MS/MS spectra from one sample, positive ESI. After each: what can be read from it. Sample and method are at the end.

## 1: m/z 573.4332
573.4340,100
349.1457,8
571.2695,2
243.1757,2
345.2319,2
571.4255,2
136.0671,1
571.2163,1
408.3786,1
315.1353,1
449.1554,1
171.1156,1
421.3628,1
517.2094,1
Best ion formula, uncertain: C30H62NaO8+. This ion alone may not settle the call. It comes off at 10.5 min.

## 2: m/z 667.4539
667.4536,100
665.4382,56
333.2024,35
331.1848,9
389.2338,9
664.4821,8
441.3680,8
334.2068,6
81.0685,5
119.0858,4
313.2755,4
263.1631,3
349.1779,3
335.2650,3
Best ion formula, uncertain: C39H64NaO7+. This scan alone may not settle the call. It comes off at 10.6 min.

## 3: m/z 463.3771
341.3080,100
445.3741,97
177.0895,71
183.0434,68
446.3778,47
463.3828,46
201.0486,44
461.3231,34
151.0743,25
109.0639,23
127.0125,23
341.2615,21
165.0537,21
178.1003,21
Composition C29H51O4+; not identified further. This scan alone may not settle the call. Much of the strong signal is not assigned to this ion. It comes off at 10.4 min.

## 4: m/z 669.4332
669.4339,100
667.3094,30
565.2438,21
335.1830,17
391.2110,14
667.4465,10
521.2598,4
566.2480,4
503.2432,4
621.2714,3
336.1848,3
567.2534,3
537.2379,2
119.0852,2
Best ion formula, uncertain: C40H61O8+. This scan alone may not settle the call. It comes off at 10.6 min.

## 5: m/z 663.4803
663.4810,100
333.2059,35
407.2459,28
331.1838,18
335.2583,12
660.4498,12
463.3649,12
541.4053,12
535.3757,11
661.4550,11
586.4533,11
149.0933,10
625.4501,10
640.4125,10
Best ion formula, uncertain: C37H68NaO8+. This scan alone may not settle the call. It comes off at 10.6 min.

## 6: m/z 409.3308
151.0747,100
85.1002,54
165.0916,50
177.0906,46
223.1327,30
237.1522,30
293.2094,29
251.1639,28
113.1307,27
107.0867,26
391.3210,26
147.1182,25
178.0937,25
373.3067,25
Best ion formula, uncertain: C25H45O4+. It comes off at 10.4 min.

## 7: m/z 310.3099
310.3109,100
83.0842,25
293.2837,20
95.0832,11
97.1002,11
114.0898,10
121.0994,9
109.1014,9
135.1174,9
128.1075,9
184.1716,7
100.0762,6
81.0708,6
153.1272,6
Composition C20H40NO+; not identified further. This scan alone may not settle the call. It comes off at 10.3 min.

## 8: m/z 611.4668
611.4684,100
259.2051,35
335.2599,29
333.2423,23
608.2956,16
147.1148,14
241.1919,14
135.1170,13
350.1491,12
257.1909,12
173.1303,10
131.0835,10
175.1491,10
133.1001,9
Composition C39H63O5+; not identified further. This scan alone may not settle the call. It comes off at 10.4 min.

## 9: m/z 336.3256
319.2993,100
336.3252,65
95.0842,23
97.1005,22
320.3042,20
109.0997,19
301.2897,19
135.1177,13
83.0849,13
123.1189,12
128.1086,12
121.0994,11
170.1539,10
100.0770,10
Probably FA 22:2 amide, C22H41NO, as [M+H]+. (p = 0.75). It comes off at 10.6 min.
Assigned peaks: 83.0849 = C6H11+; 95.0842 = C7H11+; 97.1005 = C7H13+; 109.0997 = C8H13+; 170.1539 = C10H20NO+; 319.2993 = C22H39O+ loss of NH3; 336.3252 = C22H42NO+ precursor

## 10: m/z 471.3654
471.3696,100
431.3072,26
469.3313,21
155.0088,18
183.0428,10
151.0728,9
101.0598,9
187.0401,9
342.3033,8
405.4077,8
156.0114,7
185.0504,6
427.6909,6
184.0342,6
Fragments with one fitting formula: 101.0598 C5H9O2+. It comes off at 10.4 min.

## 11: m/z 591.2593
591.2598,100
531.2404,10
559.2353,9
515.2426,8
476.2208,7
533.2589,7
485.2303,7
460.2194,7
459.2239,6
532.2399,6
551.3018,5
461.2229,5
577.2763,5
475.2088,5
Likely formula C35H34N4O5 ([M+H]+, ion C35H35N4O5+). This scan alone may not settle the call. (p = 0.72). It comes off at 10.5 min.
Assigned peaks: 459.2239 = C28H31N2O4+; 460.2194 = C27H30N3O4+; 461.2229 = C31H29N2O2+; 475.2088 = C30H27N4O2+; 476.2208 = C32H30NO3+; 515.2426 = C33H31N4O2+ loss of C2H4O3; 591.2598 = C35H35N4O5+ precursor

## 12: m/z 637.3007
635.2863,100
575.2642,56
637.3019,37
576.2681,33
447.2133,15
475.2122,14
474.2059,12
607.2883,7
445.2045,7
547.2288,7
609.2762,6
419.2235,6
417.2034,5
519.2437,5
Best ion formula, uncertain: C37H41N4O6+. (p = 0.59). It comes off at 10.5 min.
Assigned peaks: 445.2045 = C22H29N4O6+; 447.2133 = C28H31O5+; 474.2059 = C32H28NO3+; 519.2437 = C30H35N2O6+; 547.2288 = C33H31N4O4+ loss of C4H10O2; 575.2642 = C35H35N4O4+ loss of C2H6O2; 576.2681 = C35H36N4O4+•; 607.2883 = C36H39N4O5+ loss of CH2O; 637.3019 = C37H41N4O6+ precursor

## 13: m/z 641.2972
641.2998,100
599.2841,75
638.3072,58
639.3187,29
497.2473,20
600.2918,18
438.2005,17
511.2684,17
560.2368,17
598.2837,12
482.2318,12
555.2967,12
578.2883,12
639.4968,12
Precursor loses C2H2O to 599.2841, C3H2O3 to 555.2967. It comes off at 10.4 min.

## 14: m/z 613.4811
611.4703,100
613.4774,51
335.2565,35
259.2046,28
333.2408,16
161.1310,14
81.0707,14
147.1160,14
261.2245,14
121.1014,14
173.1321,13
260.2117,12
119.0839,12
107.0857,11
Composition C39H65O5+; not identified further. Class: Glycerolipids. (p = 0.92). It comes off at 10.3 min.
Assigned peaks: 107.0857 = C8H11+; 121.1014 = C9H13+; 147.1160 = C11H15+; 161.1310 = C12H17+; 173.1321 = C13H17+; 259.2046 = C18H27O+; 260.2117 = C18H28O+•; 333.2408 = C21H33O3+; 335.2565 = C21H35O3+

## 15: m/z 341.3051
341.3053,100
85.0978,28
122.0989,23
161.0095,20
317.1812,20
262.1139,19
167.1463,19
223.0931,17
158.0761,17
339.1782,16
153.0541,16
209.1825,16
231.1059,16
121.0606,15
Not annotated. It comes off at 10.3 min.

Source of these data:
Sample origin: Citrus sinensis
Instrument: maXis 4G
Preparation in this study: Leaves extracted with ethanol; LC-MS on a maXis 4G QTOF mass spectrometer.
Extract: ethanol
Method: maXis 4G LC-MS
Material: leaf
Title: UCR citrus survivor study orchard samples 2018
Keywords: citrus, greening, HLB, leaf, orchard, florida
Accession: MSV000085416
